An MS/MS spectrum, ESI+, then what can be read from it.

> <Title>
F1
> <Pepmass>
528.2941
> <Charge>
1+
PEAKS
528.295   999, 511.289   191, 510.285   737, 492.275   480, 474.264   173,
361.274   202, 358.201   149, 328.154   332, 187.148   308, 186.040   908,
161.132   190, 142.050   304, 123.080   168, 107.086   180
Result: Likely formula C30H41NO7 ([M+H]+, ion C30H42NO7+). Observed at 452 s.
Peaks: 528.295 = C30H42NO7+ precursor; 510.285 = C30H40NO6+ (H2O lost); 492.275 = C30H38NO5+ (2 H2O lost); 474.264 = C30H36NO4+ (3 H2O lost); 361.274 = C23H37O3+ (C7H5NO4 lost); 358.201 = C21H28NO4+ (C9H14O3 lost); 328.154 = C19H22NO4+; 187.148 = C14H19+; 186.040 = C7H8NO5+; 161.132 = C12H17+; 142.050 = C6H8NO3+; 123.080 = C8H11O+; 107.086 = C8H11+
Chance of each structure for C30H41NO7 [M+H]+: Corallopyronin A, CC=CCC=C(C)C(O)CCC(C)=CC=C(C)C(=O)c1c(O)cc(C(C)CCC=CNC(=O)OC)oc1=O: 0.16; Corallopyronin C, CC=CCC=C(C)C1CCC(C)(C=CC(C)C(=O)c2c(O)cc(C(C)CCC=CNC(=O)OC)oc2=O)O1: 0.04; something else: 0.80

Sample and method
Sample origin: Streptomyces sp.
Mass spectrometer: Q Exactive
Study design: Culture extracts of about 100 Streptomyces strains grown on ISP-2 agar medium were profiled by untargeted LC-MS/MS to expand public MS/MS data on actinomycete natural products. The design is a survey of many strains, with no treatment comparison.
Extract: methanol
Material: culture extract
Medium: ISP-2 agar
Method: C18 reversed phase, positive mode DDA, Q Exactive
Time: 14 days
Title: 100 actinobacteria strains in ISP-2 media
